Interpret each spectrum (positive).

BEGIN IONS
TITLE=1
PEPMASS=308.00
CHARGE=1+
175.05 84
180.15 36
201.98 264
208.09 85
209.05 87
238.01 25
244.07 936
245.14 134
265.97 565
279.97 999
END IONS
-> Reads as inorganic or metal-containing ion. A better scan would help confirm this. (p = 0.78). Retention time: 3353 s. Collision energy 35.

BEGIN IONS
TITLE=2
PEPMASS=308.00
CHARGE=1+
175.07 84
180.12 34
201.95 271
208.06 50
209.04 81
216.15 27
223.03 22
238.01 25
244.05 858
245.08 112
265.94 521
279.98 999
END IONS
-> Reads as inorganic or metal-containing ion. A better scan would help confirm this. (p = 0.78). Retention time: 3355 s. Collision energy 35.

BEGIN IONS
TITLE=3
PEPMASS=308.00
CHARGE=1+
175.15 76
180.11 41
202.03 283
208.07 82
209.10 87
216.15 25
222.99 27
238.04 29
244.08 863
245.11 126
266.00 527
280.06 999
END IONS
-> Reads as inorganic or metal-containing ion. A better scan would help confirm this. (p = 0.78). Retention time: 3356 s. Collision energy 35.

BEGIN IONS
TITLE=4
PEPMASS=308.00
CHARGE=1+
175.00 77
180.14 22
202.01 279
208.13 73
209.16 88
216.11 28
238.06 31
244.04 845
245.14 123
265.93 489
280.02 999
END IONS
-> Reads as inorganic or metal-containing ion. A better scan would help confirm this. (p = 0.78). Retention time: 3358 s. Collision energy 35.

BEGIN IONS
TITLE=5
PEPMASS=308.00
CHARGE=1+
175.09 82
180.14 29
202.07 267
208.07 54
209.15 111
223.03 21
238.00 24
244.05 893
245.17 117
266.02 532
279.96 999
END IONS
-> Reads as inorganic or metal-containing ion. A better scan would help confirm this. (p = 0.78). Retention time: 3359 s. Collision energy 35.

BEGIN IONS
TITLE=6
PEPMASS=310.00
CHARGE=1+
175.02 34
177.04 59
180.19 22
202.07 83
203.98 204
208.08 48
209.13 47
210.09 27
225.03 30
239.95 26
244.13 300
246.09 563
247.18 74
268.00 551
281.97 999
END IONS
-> Reads as inorganic or metal-containing ion. A better scan would help confirm this. (p = 0.78). Retention time: 3359 s. Collision energy 35.

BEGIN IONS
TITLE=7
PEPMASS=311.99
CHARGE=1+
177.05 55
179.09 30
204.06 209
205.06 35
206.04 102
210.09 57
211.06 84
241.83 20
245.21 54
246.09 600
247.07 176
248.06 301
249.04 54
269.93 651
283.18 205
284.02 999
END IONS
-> Reads as inorganic or metal-containing ion. A better scan would help confirm this. (p = 0.78). Retention time: 3360 s. Collision energy 35.

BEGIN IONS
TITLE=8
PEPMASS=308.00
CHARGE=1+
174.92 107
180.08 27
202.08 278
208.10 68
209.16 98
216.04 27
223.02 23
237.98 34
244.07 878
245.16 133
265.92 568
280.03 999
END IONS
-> Reads as inorganic or metal-containing ion. A better scan would help confirm this. (p = 0.78). Retention time: 3361 s. Collision energy 35.

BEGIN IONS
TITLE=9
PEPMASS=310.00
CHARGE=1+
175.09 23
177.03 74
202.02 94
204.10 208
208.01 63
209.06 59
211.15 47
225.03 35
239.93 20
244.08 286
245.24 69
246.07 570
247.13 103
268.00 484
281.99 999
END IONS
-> Reads as inorganic or metal-containing ion. A better scan would help confirm this. (p = 0.78). Retention time: 3361 s. Collision energy 35.

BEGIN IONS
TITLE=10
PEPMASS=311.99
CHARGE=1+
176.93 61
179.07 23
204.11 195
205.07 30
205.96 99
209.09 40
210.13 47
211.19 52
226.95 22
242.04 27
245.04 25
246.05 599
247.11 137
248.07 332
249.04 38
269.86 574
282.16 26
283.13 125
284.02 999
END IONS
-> Reads as inorganic or metal-containing ion. A better scan would help confirm this. (p = 0.78). Retention time: 3361 s. Collision energy 35.

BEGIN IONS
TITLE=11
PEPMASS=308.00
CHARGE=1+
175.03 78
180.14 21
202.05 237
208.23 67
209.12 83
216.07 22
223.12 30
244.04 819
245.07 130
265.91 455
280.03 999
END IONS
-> Reads as inorganic or metal-containing ion. A better scan would help confirm this. (p = 0.78). Retention time: 3362 s. Collision energy 35.

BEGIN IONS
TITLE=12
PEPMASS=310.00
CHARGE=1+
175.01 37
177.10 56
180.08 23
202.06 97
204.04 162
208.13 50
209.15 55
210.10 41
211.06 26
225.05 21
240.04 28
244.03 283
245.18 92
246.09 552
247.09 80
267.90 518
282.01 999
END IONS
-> Reads as inorganic or metal-containing ion. A better scan would help confirm this. (p = 0.78). Retention time: 3362 s. Collision energy 35.

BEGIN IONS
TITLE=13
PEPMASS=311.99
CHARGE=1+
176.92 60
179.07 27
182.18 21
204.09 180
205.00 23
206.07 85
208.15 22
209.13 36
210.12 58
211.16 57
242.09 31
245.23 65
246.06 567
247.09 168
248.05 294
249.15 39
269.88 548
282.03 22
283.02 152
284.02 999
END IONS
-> Reads as inorganic or metal-containing ion. A better scan would help confirm this. (p = 0.78). Retention time: 3363 s. Collision energy 35.

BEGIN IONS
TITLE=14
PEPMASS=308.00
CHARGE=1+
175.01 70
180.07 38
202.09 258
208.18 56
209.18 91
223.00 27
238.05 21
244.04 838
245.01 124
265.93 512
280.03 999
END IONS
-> Reads as inorganic or metal-containing ion. A better scan would help confirm this. (p = 0.78). Retention time: 3364 s. Collision energy 35.

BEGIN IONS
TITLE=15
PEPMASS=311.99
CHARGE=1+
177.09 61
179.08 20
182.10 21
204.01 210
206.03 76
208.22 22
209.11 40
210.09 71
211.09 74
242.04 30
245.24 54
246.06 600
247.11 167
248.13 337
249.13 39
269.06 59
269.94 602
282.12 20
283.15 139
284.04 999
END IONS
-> Reads as inorganic or metal-containing ion. A better scan would help confirm this. (p = 0.78). Retention time: 3364 s. Collision energy 35.

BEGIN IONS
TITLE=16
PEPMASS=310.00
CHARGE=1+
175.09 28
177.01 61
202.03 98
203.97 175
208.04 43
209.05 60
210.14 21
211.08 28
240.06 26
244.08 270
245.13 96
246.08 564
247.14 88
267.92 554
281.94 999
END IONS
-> Reads as inorganic or metal-containing ion. A better scan would help confirm this. (p = 0.78). Retention time: 3365 s. Collision energy 35.

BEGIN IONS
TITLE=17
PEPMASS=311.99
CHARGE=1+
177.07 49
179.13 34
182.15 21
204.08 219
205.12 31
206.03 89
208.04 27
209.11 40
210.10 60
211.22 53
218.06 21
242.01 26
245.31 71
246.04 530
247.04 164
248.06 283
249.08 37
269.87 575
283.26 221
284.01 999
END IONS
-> Reads as inorganic or metal-containing ion. A better scan would help confirm this. (p = 0.78). Retention time: 3365 s. Collision energy 35.

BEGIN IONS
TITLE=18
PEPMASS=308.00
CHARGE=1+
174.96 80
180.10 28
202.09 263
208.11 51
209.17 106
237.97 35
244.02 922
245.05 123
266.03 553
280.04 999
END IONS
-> Reads as inorganic or metal-containing ion. A better scan would help confirm this. (p = 0.78). Retention time: 3366 s. Collision energy 35.

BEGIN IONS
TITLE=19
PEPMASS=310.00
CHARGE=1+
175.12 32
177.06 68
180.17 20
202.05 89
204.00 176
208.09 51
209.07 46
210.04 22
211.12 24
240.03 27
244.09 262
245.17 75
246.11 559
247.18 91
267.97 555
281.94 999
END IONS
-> Reads as inorganic or metal-containing ion. A better scan would help confirm this. (p = 0.78). Retention time: 3367 s. Collision energy 35.

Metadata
Species named by the depositors: Brassica oleracea var. capitata
Acquired on: LTQ-FT (Thermo Fisher Scientific)
Sample: organism: Brassica oleracea var. capitata; tissue: leaf; cultivar: Satsukiou
Data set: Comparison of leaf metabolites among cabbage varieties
